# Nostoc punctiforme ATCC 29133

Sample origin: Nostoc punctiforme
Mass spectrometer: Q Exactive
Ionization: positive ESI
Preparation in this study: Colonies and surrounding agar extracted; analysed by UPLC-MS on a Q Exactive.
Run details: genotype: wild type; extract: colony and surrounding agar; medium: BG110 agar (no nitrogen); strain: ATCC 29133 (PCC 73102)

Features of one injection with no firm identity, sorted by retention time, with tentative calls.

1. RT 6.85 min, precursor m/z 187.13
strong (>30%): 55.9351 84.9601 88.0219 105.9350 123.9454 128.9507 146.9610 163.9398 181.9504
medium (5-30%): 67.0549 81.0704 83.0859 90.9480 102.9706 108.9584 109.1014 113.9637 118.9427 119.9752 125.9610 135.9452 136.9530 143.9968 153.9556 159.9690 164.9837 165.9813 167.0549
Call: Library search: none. No formula scored well.

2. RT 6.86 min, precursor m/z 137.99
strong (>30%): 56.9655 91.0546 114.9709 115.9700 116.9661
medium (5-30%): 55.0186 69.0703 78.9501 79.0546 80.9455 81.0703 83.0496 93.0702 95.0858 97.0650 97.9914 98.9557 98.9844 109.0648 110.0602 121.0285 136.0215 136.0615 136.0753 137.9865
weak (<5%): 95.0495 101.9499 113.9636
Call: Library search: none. No formula scored well.

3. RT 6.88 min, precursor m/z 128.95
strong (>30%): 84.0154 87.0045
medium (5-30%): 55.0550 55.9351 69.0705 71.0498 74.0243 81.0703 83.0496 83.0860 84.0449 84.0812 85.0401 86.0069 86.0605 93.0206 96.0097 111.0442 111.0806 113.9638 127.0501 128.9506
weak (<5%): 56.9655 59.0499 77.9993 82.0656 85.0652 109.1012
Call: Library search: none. No formula scored well.

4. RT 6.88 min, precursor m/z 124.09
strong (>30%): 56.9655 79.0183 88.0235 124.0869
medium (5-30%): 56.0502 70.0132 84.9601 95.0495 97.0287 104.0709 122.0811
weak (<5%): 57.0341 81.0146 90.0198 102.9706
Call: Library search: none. No formula scored well. By mass alone: 95.0495 C6H7O+.

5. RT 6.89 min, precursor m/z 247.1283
strong (>30%): 72.0814 84.0448 118.0863
medium (5-30%): 124.0869 130.0498 156.1018 184.0965 230.1018
weak (<5%): 55.0549 70.0657 73.0847 102.0553 119.0899 120.0808 185.1001 196.9321 201.9316 204.9272 213.0848 219.9424 247.1276
Call: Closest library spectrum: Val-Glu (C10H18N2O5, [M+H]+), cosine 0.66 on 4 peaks; too weak to name it. No formula scored well. By mass alone: 130.0498 C5H8NO3+, 124.0869 C6H10N3+, 118.0863 C5H12NO2+, 84.0448 C4H6NO+, 72.0814 C4H10N+. Possible markers: 84.0448 (glutamate or glutamine fragment).

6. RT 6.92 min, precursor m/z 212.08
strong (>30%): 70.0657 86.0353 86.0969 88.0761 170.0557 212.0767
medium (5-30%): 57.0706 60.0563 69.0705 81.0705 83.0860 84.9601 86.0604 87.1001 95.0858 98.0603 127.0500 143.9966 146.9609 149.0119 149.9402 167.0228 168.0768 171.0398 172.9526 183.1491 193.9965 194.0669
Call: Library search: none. No formula scored well. By mass alone: 88.0761 C4H10NO+, 86.0604 C4H8NO+, 81.0705 C6H9+, 70.0657 C4H8N+, 69.0705 C5H9+, 57.0706 C4H9+. Possible markers: 70.0657 (proline immonium).

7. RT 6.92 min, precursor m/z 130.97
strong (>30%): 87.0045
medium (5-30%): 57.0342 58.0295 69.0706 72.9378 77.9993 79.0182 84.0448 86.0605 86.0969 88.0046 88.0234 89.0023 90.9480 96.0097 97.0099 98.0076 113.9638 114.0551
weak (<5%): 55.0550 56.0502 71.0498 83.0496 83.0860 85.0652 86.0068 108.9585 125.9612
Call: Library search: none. No formula scored well.

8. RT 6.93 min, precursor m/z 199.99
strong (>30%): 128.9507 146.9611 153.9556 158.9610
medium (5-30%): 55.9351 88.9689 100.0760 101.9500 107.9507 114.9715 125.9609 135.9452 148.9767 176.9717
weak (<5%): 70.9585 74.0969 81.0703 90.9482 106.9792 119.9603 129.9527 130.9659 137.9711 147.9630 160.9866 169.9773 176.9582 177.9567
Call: Likely inorganic or metal-containing ion. Confidence 0.80.

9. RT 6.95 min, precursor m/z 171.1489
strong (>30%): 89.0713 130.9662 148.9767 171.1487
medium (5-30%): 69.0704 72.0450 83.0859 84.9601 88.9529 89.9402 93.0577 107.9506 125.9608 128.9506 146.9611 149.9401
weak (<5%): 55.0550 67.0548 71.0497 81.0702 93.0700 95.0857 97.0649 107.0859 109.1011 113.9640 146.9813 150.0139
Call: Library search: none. No formula scored well. By mass alone: 89.0713 C3H9N2O+, 83.0859 C6H11+, 72.0450 C3H6NO+, 69.0704 C5H9+.

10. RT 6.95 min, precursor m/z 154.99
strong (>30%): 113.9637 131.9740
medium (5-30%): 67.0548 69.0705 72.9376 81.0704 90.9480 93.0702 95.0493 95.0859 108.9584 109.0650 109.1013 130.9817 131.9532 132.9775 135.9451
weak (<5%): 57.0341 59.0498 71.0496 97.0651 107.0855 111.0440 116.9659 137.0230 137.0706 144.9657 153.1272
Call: Reads as iron adduct ion (FeC4H7N2O+). Confidence 0.92.

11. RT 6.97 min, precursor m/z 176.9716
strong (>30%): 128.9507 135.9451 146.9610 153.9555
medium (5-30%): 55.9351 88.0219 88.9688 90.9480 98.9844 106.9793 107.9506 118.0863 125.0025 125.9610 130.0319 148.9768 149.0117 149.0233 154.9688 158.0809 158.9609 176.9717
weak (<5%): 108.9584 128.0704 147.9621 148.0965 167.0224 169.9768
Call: Likely inorganic or metal-containing ion. Confidence 0.80.

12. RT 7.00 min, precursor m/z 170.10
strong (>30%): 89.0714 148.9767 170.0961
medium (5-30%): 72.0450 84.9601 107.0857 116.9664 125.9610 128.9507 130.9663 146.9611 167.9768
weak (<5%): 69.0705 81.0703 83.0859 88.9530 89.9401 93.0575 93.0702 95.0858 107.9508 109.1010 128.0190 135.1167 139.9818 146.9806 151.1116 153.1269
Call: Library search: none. No formula scored well. By mass alone: 109.1010 C8H13+, 107.0857 C8H11+, 95.0858 C7H11+, 93.0702 C7H9+, 89.0714 C3H9N2O+, 83.0859 C6H11+, 81.0703 C6H9+, 69.0705 C5H9+.

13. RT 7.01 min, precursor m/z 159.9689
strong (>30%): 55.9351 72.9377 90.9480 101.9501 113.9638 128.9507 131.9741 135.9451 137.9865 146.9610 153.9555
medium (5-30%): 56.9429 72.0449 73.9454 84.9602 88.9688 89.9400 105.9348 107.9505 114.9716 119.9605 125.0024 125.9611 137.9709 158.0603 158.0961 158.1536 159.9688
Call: Likely inorganic or metal-containing ion. Confidence 0.80.

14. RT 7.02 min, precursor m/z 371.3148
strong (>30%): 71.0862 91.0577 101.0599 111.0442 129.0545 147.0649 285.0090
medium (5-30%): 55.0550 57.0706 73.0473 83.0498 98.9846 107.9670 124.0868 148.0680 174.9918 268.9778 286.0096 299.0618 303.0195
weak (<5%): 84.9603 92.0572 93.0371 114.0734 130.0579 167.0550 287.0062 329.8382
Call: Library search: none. No formula scored well. By mass alone: 124.0868 C6H10N3+, 111.0442 C6H7O2+, 101.0599 C5H9O2+, 83.0498 C5H7O+, 71.0862 C5H11+, 57.0706 C4H9+.

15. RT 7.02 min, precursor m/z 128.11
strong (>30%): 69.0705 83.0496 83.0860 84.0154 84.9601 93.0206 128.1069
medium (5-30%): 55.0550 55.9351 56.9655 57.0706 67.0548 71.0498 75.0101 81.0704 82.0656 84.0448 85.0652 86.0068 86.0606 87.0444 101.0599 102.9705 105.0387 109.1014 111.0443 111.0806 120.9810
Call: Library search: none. No formula scored well.

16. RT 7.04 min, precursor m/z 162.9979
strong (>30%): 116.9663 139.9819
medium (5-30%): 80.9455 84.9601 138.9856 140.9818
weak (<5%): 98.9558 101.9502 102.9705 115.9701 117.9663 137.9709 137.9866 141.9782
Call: Likely inorganic or metal-containing ion. Confidence 0.80.

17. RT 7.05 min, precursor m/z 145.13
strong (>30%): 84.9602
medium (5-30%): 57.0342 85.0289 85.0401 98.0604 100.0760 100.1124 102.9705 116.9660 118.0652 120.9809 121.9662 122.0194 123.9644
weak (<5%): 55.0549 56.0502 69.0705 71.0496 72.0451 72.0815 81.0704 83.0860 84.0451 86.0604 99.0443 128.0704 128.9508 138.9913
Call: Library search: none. No formula scored well.

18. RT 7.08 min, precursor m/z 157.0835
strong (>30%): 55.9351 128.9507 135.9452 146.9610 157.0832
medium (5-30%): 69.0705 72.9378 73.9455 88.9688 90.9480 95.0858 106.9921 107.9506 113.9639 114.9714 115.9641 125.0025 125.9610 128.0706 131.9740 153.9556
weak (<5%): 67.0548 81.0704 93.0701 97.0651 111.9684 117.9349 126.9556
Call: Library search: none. No formula scored well. By mass alone: 128.0706 C6H10NO2+.

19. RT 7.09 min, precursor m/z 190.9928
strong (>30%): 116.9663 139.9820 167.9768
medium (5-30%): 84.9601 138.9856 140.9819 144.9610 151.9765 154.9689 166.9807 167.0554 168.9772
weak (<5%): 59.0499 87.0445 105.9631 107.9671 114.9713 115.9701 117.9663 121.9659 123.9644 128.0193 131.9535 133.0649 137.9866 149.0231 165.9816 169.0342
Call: Likely inorganic or metal-containing ion. Confidence 0.80.
